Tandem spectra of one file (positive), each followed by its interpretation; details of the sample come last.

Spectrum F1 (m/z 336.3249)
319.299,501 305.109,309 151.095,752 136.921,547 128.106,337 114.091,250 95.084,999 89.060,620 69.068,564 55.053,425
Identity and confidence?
A weak lead: FA 22:2 amide, C22H41NO, [M+H]+. It comes off at 1033 s.
Peak formulas, by exact mass: 55.053 C4H7+; 95.084 C7H11+; 114.091 C6H12NO+; 128.106 C7H14NO+; 319.299 C22H39O+ (NH3 lost)

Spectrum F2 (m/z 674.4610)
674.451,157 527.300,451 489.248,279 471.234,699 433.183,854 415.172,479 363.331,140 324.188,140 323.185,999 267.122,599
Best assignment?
Tentative composition C39H64NO8+. It comes off at 1042 s.
Peak formulas, by exact mass: 267.122 C14H19O5+; 323.185 C18H27O5+; 433.183 C23H29O8+; 489.248 C27H37O8+
Structure candidates for C39H60O8 [M+NH4]+, most likely first: CC(C)(C)c1cc(CCC(=O)OCC(CO)(CO)COC(=O)CCc2cc(C(C)(C)C)c(O)c(C(C)(C)C)c2)cc(C(C)(C)C)c1O, p=47%; not listed, p=53%

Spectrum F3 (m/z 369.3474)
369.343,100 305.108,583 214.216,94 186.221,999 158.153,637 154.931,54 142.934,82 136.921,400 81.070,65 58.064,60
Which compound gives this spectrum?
Tentative composition C27H45+. This scan alone may not settle the call. Much of the strong signal is not assigned to this ion. It comes off at 1043 s.

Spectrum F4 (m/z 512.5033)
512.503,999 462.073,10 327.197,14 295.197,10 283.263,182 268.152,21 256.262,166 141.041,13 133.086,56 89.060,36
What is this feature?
Tentative composition C32H66NO3+. This scan alone may not settle the call. It comes off at 1056 s.
Peak formulas, by exact mass: 256.262 C16H34NO+; 283.263 C18H35O2+; 512.503 C32H66NO3+ (precursor)

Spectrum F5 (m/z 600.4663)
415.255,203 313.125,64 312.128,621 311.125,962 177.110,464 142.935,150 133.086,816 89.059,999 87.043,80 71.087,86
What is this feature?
Likely Polidocanol, CCCCCCCCCCCCOCCOCCOCCOCCOCCOCCOCCOCCOCCO or a close isomer (C30H62O10, [M+NH4]+). It comes off at 1038 s.
Peak formulas, by exact mass: 71.087 C5H11+; 87.043 C4H7O2+; 89.059 C4H9O2+; 133.086 C6H13O3+; 177.110 C8H17O4+; 415.255 C18H39O10+
Structure candidates for C30H62O10 [M+NH4]+, most likely first: Polidocanol, CCCCCCCCCCCCOCCOCCOCCOCCOCCOCCOCCOCCOCCO, p=78%; not listed, p=22%

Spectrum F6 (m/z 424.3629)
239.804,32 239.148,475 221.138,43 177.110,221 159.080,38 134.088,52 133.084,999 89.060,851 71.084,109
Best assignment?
Likely Laureth-5, CCCCCCCCCCCCOCCOCCOCCOCCOCCO or a close isomer (C22H46O6, [M+NH4]+). Class: Organooxygen compounds. It comes off at 1034 s.
Peak formulas, by exact mass: 71.084 C5H11+; 239.148 C10H23O6+
Structure candidates for C22H46O6 [M+NH4]+, most likely first: Laureth-5, CCCCCCCCCCCCOCCOCCOCCOCCOCCO, p=48%; CCCCCCCCCCC(C)OCCOCCOCCOCCOCCO, p=17%; CCCCCCCCCC(CC)OCCOCCOCCOCCOCCO, p=9%; CCCCCCCC(CCCC)OCCOCCOCCOCCOCCO, p=4%; not listed, p=22%

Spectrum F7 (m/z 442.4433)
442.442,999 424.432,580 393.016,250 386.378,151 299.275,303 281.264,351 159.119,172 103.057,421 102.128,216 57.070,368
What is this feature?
Losses from the precursor: H2O to 424.432, C4H8 to 386.378. Formula: undetermined. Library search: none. It comes off at 1044 s.

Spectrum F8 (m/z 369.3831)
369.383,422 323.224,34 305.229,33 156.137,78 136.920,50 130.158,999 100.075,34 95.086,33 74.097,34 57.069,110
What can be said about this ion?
C23H49N2O+; most likely C23H48N2O as [M+H]+. No structure assigned. Class: Organic carbonic acids and derivatives. It comes off at 1054 s.
Peak formulas, by exact mass: 57.069 C4H9+; 130.158 C8H20N+; 156.137 C9H18NO+; 369.383 C23H49N2O+ (precursor)
Structure candidates for C23H48N2O [M+H]+, most likely first: CCCCCCCCCCCCCCNC(=O)N(CCCC)CCCC (in silico), p=14%; not listed, p=86%

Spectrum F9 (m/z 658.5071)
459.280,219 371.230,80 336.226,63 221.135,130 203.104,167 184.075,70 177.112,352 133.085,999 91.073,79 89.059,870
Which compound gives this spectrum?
C33H72NO11+; most likely C33H68O11 as [M+NH4]+. No structure assigned. Class: Organooxygen compounds. It comes off at 1061 s.
Peak formulas, by exact mass: 89.059 C4H9O2+; 133.085 C6H13O3+; 177.112 C8H17O4+; 184.075 C12H10NO+; 203.104 C13H15O2+; 459.280 C20H43O11+
Structure candidates for C33H68O11 [M+NH4]+, most likely first: CCCCCCCCCCCC(C)OCCOCCOCCOCCOCCOCCOCCOCCOCCOCCO, p=18%; C13-Alcohol-10-ethoxylate, CCCCCCCCCCCCCOCCOCCOCCOCCOCCOCCOCCOCCOCCOCCO, p=11%; not listed, p=71%

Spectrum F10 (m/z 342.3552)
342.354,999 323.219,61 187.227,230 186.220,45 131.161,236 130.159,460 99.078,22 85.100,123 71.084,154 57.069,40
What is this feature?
Formula: undetermined. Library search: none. It comes off at 1058 s.

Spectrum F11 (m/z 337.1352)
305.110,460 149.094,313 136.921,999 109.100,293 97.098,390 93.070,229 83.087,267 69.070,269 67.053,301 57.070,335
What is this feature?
Losses from the precursor: CH4O to 305.110. Formula: undetermined. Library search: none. It comes off at 1032 s.

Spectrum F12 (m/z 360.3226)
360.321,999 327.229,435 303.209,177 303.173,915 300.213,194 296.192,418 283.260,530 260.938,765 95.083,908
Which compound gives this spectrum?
Composition C22H43NNaO+; not identified further. This ion alone may not settle the call. Much of the strong signal is not assigned to this ion. It comes off at 1041 s.

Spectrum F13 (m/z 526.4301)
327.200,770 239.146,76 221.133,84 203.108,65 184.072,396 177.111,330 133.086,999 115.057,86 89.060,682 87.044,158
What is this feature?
Formula: undetermined. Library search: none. It comes off at 1059 s.

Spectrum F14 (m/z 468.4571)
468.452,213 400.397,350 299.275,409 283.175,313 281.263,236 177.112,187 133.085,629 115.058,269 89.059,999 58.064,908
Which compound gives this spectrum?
Losses from the precursor: C5H8 to 400.397. Formula: undetermined. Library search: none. It comes off at 1046 s.

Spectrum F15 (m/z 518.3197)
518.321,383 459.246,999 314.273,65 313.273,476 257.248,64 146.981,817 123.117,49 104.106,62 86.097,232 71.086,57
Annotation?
A weak lead: LPC 16:0, C24H50NO7P, [M+Na]+. It comes off at 1040 s.
Peak formulas, by exact mass: 71.086 C5H11+; 86.097 C5H12N+; 104.106 C5H14NO+; 123.117 C9H15+; 146.981 C2H5NaO4P+; 257.248 C16H33O2+; 313.273 C19H37O3+; 459.246 C21H41NaO7P+ (C3H9N lost); 518.321 C24H50NNaO7P+ (precursor)

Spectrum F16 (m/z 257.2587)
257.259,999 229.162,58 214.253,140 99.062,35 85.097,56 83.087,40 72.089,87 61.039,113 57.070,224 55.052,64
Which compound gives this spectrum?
Tentative composition C15H33N2O+. It comes off at 1046 s.
Peak formulas, by exact mass: 57.070 C4H9+; 214.253 C14H32N+ (HNCO lost); 257.259 C15H33N2O+ (precursor)
Structure candidates for C15H32N2O [M+H]+, most likely first: tetradecylurea, CCCCCCCCCCCCCCNC(N)=O, p=34%; N-methyl-N-tetradecylnitrous amide, CCCCCCCCCCCCCCN(C)N=O, p=7%; not listed, p=59%

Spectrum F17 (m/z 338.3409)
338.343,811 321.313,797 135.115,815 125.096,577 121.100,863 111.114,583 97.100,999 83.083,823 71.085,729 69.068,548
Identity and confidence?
C22H44NO+; most likely C22H43NO as [M+H]+. No structure assigned. Class: Fatty Acyls. It comes off at 1040 s.
Peak formulas, by exact mass: 69.068 C5H9+; 71.085 C5H11+; 97.100 C7H13+; 121.100 C9H13+; 125.096 C8H13O+; 135.115 C10H15+; 321.313 C22H41O+ (NH3 lost); 338.343 C22H44NO+ (precursor)

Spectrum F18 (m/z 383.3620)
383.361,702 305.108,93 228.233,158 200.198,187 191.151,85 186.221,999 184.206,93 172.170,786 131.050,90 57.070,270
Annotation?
C23H47N2O2+; most likely C23H46N2O2 as [M+H]+. No structure assigned. This scan alone may not settle the call. It comes off at 1044 s.
Peak formulas, by exact mass: 57.070 C4H9+; 172.170 C10H22NO+; 184.206 C12H26N+; 186.221 C12H28N+; 228.233 C14H30NO+; 383.361 C23H47N2O2+ (precursor)

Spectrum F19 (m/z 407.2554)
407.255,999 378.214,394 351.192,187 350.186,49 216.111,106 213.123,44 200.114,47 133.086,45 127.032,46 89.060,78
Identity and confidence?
Losses from the precursor: C4H8 to 351.192. Formula: undetermined. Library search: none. It comes off at 1040 s.

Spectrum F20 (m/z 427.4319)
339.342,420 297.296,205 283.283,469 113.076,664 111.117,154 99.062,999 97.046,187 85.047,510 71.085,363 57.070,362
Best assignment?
Formula: undetermined. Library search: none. It comes off at 1032 s.

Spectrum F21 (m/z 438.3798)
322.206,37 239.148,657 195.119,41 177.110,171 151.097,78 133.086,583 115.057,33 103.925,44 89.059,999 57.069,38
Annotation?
C23H52NO6+; most likely C23H48O6 as [M+NH4]+. No structure assigned. Class: Organooxygen compounds. It comes off at 1059 s.
Peak formulas, by exact mass: 151.097 C6H15O4+; 239.148 C10H23O6+
Structure candidates for C23H48O6 [M+NH4]+, most likely first: 2-[2-[2-[2-(2-tridecoxyethoxy)ethoxy]ethoxy]ethoxy]ethanol, CCCCCCCCCCCCCOCCOCCOCCOCCOCCO, p=20%; CCCCCCCCCCCC(C)OCCOCCOCCOCCOCCO (in silico), p=11%; not listed, p=69%

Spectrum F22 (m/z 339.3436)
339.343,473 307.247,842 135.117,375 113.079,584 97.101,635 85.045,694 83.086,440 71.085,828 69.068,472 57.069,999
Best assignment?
Formula: undetermined. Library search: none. It comes off at 1058 s.

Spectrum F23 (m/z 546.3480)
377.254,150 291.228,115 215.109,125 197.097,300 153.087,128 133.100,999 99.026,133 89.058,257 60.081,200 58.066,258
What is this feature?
Formula: undetermined. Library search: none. It comes off at 1030 s.

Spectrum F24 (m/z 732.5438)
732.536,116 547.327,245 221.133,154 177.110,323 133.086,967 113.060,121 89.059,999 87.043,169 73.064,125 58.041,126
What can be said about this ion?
Tentative composition C36H78NO13+. It comes off at 1043 s.
Peak formulas, by exact mass: 73.064 C4H9O+; 87.043 C4H7O2+; 89.059 C4H9O2+; 113.060 C6H9O2+; 133.086 C6H13O3+; 177.110 C8H17O4+; 221.133 C17H17+; 547.327 C24H51O13+; 732.536 C36H78NO13+ (precursor)
Structure candidates for C36H74O13 [M+NH4]+, most likely first: CCCCCCCCCCCCOCCOCCOCCOCCOCCOCCOCCOCCOCCOCCOCCOCCO, p=38%; not listed, p=62%

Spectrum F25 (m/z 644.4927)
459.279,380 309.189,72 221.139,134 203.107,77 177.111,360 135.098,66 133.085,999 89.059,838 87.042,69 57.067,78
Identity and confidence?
C32H70NO11+; most likely C32H66O11 as [M+NH4]+. No structure assigned. Class: Organooxygen compounds. It comes off at 1038 s.
Peak formulas, by exact mass: 89.059 C4H9O2+; 133.085 C6H13O3+; 177.111 C8H17O4+; 203.107 C13H15O2+; 221.139 C10H21O5+; 309.189 C14H29O7+; 459.279 C20H43O11+
Structure candidates for C32H66O11 [M+NH4]+, most likely first: CCCCCCCCCCCCOCCOCCOCCOCCOCCOCCOCCOCCOCCOCCO, p=37%; CC(C)CC(C)CC(CC(C)C)OCCOCCOCCOCCOCCOCCOCCOCCOCCOCCO, p=6%; CCCCCCCCCCC(C)OCCOCCOCCOCCOCCOCCOCCOCCOCCOCCO (in silico), p=4%; not listed, p=53%

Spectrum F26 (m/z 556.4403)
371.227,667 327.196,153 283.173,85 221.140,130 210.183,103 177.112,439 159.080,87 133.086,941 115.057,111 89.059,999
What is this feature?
Likely Octaethylene glycol monododecyl ether, CCCCCCCCCCCCOCCOCCOCCOCCOCCOCCOCCOCCO or a close isomer (C28H58O9, [M+NH4]+). It comes off at 1036 s.
Peak formulas, by exact mass: 89.059 C4H9O2+; 133.086 C6H13O3+; 159.080 C11H11O+; 177.112 C8H17O4+; 210.183 C13H24NO+; 283.173 C12H27O7+; 371.227 C16H35O9+
Structure candidates for C28H58O9 [M+NH4]+, most likely first: Octaethylene glycol monododecyl ether, CCCCCCCCCCCCOCCOCCOCCOCCOCCOCCOCCOCCO, p=72%; not listed, p=28%

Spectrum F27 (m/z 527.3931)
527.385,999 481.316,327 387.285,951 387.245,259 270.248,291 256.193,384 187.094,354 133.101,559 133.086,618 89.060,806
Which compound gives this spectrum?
Formula: undetermined. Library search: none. It comes off at 1035 s.

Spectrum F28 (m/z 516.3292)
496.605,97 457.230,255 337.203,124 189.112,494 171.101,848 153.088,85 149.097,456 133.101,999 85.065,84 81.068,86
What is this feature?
Tentative composition C30H46NO6+. This scan alone may not settle the call. It comes off at 1029 s.
Peak formulas, by exact mass: 85.065 C5H9O+; 133.101 C10H13+; 149.097 C10H13O+; 171.101 C9H15O3+; 189.112 C9H17O4+

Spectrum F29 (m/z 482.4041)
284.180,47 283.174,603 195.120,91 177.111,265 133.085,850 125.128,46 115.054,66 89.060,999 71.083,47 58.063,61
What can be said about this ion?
C25H56NO7+; most likely C25H52O7 as [M+NH4]+. No structure assigned. It comes off at 1058 s.
Peak formulas, by exact mass: 115.054 C9H7+; 195.120 C8H19O5+; 283.174 C12H27O7+
Structure candidates for C25H52O7 [M+NH4]+, most likely first: CCCCCCCCCCCCCOCCOCCOCCOCCOCCOCCO, p=13%; CCCCCCCCCCCC(C)OCCOCCOCCOCCOCCOCCO (in silico), p=7%; not listed, p=80%

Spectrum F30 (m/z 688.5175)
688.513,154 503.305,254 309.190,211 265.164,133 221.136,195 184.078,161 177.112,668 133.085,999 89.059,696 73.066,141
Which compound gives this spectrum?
C34H74NO12+; most likely C34H70O12 as [M+NH4]+. No structure assigned. Class: Organooxygen compounds. It comes off at 1039 s.
Peak formulas, by exact mass: 73.066 C4H9O+; 89.059 C4H9O2+; 133.085 C6H13O3+; 177.112 C8H17O4+; 221.136 C10H21O5+; 265.164 C12H25O6+; 309.190 C14H29O7+; 503.305 C22H47O12+; 688.513 C34H74NO12+ (precursor)
Structure candidates for C34H70O12 [M+NH4]+, most likely first: CCCCCCCCCCCCOCCOCCOCCOCCOCCOCCOCCOCCOCCOCCOCCO, p=36%; CCCCCCCCCCC(C)OCCOCCOCCOCCOCCOCCOCCOCCOCCOCCOCCO (in silico), p=4%; not listed, p=60%

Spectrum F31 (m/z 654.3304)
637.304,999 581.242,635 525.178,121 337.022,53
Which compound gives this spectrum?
[M+NH4]+ of C33H50O8P2; best candidate, uncertain: CC(C)(C)c1ccc(OP2(=O)OCC3(CO2)COP(=O)(Oc2ccc(C(C)(C)C)cc2C(C)(C)C)OC3)c(C(C)(C)C)c1. This scan alone may not settle the call. It comes off at 1048 s.
Peak formulas, by exact mass: 525.178 C25H35O8P2+; 581.242 C29H43O8P2+ (C4H11N lost); 637.304 C33H51O8P2+ (NH3 lost)
Structure candidates for C33H50O8P2 [M+NH4]+, most likely first: CC(C)(C)c1ccc(OP2(=O)OCC3(CO2)COP(=O)(Oc2ccc(C(C)(C)C)cc2C(C)(C)C)OC3)c(C(C)(C)C)c1, p=58%; not listed, p=42%

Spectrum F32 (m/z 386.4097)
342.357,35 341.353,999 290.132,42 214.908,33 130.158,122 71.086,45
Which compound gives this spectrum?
Losses from the precursor: C2H7N to 341.353. Tentative formulas, best first: C23H52N3O+, score 0.15. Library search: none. It comes off at 1048 s.

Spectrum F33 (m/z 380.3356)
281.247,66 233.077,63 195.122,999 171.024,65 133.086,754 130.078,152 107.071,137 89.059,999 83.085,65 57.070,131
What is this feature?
Tentatively 3,6,9,12-Tetraoxatetracosan-1-ol, CCCCCCCCCCCCOCCOCCOCCOCCO or a related isomer (C20H42O5, [M+NH4]+). Class: Organooxygen compounds. It comes off at 1034 s.
Peak formulas, by exact mass: 57.070 C4H9+; 83.085 C6H11+; 107.071 C4H11O3+; 195.122 C8H19O5+; 281.247 C18H33O2+ (C2H13NO3 lost)
Structure candidates for C20H42O5 [M+NH4]+, most likely first: 3,6,9,12-Tetraoxatetracosan-1-ol, CCCCCCCCCCCCOCCOCCOCCOCCO, p=67%; 2-[2-[2-(2-dodecan-2-yloxyethoxy)ethoxy]ethoxy]ethanol, CCCCCCCCCCC(C)OCCOCCOCCOCCO, p=9%; 2-[2-[2-(2-dodecan-3-yloxyethoxy)ethoxy]ethoxy]ethanol, CCCCCCCCCC(CC)OCCOCCOCCOCCO, p=6%; not listed, p=18%

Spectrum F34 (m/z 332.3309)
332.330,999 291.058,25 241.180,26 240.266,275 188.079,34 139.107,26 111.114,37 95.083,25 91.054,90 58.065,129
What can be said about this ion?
Tentative formulas, best first: C23H42N+, score 0.63. If C23H42N+: fragment formulas: 240.266 C16H34N+, 91.054 C7H7+, 58.065 C3H8N+. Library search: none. It comes off at 1053 s.

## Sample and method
Source: Mus musculus
MS platform: 6545 Q-TOF LC/MS
Preparation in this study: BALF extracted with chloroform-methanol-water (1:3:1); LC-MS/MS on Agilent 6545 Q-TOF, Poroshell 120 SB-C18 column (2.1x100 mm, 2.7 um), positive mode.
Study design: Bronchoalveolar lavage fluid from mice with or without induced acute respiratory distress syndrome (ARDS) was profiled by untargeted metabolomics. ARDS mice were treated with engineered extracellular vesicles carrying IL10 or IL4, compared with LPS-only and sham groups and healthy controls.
Health: ARDS model
Extract: chloroform-methanol-water (1:3:1)
Treatment: LPS ARDS plus IL10 engineered EVs
Material: bronchoalveolar lavage fluid
Latitude and longitude as deposited: 40.00 N, 83.02 W
Study: Metadata upload MSV000089900 -GNPS - Untargeted metabolomics of mice BALF (treatment of ARDS with engineered EVs) (POSITIVE mode)
MassIVE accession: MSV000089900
